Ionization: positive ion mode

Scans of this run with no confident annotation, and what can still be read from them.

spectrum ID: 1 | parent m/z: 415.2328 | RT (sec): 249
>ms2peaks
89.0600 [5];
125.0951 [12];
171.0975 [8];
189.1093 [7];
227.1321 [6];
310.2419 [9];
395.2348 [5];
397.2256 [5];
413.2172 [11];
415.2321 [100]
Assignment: Tentative composition C22H31N4O4+. A better scan would help confirm this.

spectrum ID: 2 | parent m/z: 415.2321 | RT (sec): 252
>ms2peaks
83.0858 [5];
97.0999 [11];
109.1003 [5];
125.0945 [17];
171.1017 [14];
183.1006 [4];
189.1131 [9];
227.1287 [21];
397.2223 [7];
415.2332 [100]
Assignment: Composition C21H35O8+; not identified further. Another ion of the same compound would help confirm this.

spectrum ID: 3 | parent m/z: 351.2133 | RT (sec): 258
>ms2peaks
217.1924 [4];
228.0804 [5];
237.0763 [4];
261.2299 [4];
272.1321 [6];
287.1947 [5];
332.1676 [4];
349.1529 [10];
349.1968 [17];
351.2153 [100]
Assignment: Tentative composition C18H32NaO5+. A better scan would help confirm this.

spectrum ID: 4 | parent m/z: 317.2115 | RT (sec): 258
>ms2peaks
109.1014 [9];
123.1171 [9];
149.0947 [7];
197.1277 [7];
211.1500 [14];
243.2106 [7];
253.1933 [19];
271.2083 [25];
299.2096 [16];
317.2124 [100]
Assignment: Ion C20H29O3+, likely [M+H]+ of C20H28O3; structure open.

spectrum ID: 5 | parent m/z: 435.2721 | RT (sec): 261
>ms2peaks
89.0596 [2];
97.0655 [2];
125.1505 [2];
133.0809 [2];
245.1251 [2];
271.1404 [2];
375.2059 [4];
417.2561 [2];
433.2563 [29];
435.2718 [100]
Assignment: Tentative composition C23H40NaO6+. A better scan would help confirm this.

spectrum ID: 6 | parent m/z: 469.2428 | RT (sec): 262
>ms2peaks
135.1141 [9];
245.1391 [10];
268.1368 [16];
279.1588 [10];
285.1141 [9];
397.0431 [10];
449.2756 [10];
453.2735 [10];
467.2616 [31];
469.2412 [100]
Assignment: Tentative composition C23H34N4NaO5+. Another ion of the same compound would help confirm this.

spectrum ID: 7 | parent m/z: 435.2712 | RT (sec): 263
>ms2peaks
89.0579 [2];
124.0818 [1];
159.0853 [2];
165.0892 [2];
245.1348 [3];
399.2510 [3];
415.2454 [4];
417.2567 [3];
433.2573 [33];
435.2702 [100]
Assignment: Tentative composition C23H40NaO6+.

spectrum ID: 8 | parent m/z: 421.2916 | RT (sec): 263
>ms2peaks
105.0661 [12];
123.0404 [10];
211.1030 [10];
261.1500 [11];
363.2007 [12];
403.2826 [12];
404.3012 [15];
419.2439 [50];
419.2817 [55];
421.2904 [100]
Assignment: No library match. No formula scored well. By mass alone: 105.0661 C3H9N2O2+.

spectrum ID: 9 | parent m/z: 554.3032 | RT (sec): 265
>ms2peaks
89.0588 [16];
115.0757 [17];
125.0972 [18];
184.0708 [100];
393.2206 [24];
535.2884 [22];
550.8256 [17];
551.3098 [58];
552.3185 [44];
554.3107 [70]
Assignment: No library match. No formula scored well. By mass alone: 115.0757 C6H11O2+.

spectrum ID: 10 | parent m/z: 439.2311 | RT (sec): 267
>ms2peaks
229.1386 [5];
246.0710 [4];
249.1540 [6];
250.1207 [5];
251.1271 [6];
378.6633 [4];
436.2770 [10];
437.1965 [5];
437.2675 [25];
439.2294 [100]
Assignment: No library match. No formula scored well.

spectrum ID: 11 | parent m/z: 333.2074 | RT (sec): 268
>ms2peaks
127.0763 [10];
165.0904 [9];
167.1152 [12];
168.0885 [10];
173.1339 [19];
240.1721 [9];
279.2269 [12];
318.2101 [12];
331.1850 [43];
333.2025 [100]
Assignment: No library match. No formula scored well.

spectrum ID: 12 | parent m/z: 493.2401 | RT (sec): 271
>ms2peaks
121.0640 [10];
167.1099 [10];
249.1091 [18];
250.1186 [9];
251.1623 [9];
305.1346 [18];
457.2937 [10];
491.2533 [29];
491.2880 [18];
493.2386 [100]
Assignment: Tentative composition C24H38NaO9+. Another ion of the same compound would help confirm this.

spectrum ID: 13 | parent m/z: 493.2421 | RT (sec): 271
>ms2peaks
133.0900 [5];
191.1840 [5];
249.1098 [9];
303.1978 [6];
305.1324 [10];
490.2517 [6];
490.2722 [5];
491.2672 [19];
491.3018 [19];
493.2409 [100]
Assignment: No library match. No formula scored well.

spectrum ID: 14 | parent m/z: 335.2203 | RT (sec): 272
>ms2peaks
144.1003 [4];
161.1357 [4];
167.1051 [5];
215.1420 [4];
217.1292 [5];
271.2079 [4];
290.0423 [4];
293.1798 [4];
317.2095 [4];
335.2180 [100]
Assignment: Tentative composition C18H32NaO4+. A better scan would help confirm this.

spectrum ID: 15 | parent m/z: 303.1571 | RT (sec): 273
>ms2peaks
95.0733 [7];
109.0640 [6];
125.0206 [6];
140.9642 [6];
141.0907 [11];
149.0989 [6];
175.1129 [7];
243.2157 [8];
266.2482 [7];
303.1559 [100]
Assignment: Tentative composition C16H24NaO4+.

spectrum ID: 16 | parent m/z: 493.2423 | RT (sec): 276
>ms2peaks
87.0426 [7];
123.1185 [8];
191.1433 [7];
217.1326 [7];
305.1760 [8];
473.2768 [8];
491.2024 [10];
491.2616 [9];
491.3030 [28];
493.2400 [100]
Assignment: Tentative composition C24H38NaO9+. Another ion of the same compound would help confirm this.

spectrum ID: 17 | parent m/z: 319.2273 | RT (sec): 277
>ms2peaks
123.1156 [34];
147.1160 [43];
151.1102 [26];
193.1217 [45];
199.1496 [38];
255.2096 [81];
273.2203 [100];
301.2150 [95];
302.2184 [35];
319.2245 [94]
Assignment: Ion C20H31O3+, likely [M+H]+ of C20H30O3; structure open.
Peak assignments: 319.2245 C20H31O3+ (precursor); 301.2150 C20H29O2+; 273.2203 C19H29O+; 255.2096 C19H27+; 193.1217 C12H17O2+; 147.1160 C11H15+
Possible structures for C20H30O3 [M+H]+ (probability): Steviol, C=C1CC23CCC4C(C)(C(=O)O)CCCC4(C)C2CCC1(O)C3 17%; 12-Hydroxyabietic acid, CC(C)C1=CC2=CCC3C(C)(C(=O)O)CCCC3(C)C2CC1O 4%; C=CC1(C)C=C2CCC3C(C)(C(=O)O)CCCC3(C)C2CC1O 4%; something else 75%

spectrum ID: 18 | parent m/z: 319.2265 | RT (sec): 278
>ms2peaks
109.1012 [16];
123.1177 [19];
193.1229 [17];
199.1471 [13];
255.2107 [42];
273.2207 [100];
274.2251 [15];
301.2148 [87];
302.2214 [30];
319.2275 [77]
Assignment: Ion C20H31O3+, likely [M+H]+ of C20H30O3; structure open.
Peak assignments: 319.2275 C20H31O3+ (precursor); 301.2148 C20H29O2+; 273.2207 C19H29O+; 255.2107 C19H27+; 199.1471 C15H19+; 193.1229 C12H17O2+; 109.1012 C8H13+
Possible structures (probability): Isosteviol, CC12CCC3C(CCC4C(C)(C(=O)O)CCCC34C)(CC1=O)C2 as [M+H]+ 12%; Steviol, C=C1CC23CCC4C(C)(C(=O)O)CCCC4(C)C2CCC1(O)C3 as [M+H]+ 9%; C=C1CCC2C(C)(C(=O)O)CCCC2(C)C1CCC(=CCO)CO as [M+H-H2O]+ 7%; CC(C)C1=CC2(O)CCC3C(C)(C)CCCC34C(=O)OC24CC1 as [M+H]+ 5%; something else 67%

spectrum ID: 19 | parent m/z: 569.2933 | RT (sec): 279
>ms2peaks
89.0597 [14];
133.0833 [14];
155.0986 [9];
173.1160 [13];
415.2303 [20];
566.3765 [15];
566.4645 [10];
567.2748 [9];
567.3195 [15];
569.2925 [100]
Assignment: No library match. No formula scored well. By mass alone: 89.0597 C4H9O2+.

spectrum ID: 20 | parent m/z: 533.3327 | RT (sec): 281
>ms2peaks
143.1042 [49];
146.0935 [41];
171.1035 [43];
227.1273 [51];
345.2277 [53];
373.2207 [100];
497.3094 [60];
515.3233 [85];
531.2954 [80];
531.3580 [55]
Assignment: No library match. No formula scored well. Losses from the precursor: 2 H2O to 497.3094.

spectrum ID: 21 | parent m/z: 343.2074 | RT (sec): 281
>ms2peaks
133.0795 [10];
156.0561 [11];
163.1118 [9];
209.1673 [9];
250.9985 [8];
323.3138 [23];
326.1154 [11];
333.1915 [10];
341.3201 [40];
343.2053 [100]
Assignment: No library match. No formula scored well. By mass alone: 163.1118 C11H15O+.

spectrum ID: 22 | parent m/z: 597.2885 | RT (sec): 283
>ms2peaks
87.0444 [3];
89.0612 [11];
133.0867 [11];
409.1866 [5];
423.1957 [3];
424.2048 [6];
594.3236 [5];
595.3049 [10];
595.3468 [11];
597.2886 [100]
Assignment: Tentative composition C28H46NaO12+. A better scan would help confirm this.

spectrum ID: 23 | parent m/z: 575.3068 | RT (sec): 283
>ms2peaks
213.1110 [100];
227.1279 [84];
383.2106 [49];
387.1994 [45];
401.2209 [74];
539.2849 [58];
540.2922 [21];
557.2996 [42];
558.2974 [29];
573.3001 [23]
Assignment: Tentative composition C28H47O12+. A better scan would help confirm this.
Peak assignments: 540.2922 C28H44O10+•; 539.2849 C28H43O10+; 387.1994 C19H31O8+; 227.1279 C12H19O4+; 213.1110 C11H17O4+

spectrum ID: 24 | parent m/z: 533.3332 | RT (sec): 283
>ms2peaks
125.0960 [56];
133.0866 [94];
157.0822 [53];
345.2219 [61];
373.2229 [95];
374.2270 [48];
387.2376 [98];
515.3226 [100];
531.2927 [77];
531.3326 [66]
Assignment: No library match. No formula scored well. Losses from the precursor: H2O to 515.3226. By mass alone: 125.0960 C8H13O+.

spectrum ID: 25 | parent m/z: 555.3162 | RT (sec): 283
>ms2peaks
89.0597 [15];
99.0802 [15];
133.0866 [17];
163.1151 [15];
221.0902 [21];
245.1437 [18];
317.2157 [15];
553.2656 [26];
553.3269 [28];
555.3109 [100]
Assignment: Tentative composition C27H48NaO10+. Another ion of the same compound would help confirm this.

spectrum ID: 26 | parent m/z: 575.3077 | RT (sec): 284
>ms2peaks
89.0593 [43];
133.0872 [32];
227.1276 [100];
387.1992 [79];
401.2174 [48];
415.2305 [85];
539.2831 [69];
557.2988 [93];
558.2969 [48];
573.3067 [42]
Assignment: Tentative composition C28H47O12+. A better scan would help confirm this.

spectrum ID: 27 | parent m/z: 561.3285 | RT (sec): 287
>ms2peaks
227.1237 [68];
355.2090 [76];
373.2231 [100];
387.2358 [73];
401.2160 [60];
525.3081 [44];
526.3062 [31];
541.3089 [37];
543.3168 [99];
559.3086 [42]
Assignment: Tentative composition C28H49O11+. A better scan would help confirm this.

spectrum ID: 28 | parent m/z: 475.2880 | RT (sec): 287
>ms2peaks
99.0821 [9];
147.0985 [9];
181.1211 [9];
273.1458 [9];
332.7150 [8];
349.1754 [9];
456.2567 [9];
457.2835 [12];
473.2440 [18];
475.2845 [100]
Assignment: Tentative composition C28H40FO5+. A better scan would help confirm this.

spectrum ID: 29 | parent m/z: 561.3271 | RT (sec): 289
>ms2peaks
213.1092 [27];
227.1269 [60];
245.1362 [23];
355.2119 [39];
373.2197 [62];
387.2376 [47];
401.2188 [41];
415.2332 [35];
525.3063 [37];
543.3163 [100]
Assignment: Tentative composition C28H49O11+.
Peak assignments: 543.3163 C28H47O10+; 525.3063 C28H45O9+; 415.2332 C21H35O8+; 387.2376 C20H35O7+; 373.2197 C19H33O7+; 355.2119 C19H31O6+; 227.1269 C12H19O4+

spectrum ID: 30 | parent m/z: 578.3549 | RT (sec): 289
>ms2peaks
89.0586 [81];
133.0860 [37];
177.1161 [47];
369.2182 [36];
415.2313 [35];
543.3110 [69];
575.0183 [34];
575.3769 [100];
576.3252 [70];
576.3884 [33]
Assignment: Tentative composition C28H52NO11+. A better scan would help confirm this.

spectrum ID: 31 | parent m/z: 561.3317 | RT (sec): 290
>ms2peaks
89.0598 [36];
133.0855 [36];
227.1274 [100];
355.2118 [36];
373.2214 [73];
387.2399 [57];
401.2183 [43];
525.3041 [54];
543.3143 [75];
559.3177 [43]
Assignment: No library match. No formula scored well. By mass alone: 133.0855 C6H13O3+, 89.0598 C4H9O2+.

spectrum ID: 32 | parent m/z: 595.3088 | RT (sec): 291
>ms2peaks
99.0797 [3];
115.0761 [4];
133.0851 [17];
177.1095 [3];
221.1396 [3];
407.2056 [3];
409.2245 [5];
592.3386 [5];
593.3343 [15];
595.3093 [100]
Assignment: Composition C29H48NaO11+; not identified further. Another ion of the same compound would help confirm this.

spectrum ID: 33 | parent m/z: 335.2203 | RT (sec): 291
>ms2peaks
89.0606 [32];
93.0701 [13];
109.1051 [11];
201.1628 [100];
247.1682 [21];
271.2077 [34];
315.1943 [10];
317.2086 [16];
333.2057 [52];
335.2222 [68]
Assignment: Composition C20H31O4+; not identified further. A better scan would help confirm this.

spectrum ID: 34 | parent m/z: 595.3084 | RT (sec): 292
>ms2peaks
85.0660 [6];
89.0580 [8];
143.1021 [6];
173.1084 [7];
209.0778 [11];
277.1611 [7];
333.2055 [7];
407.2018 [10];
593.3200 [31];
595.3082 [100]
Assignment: Tentative composition C29H48NaO11+. Another ion of the same compound would help confirm this.
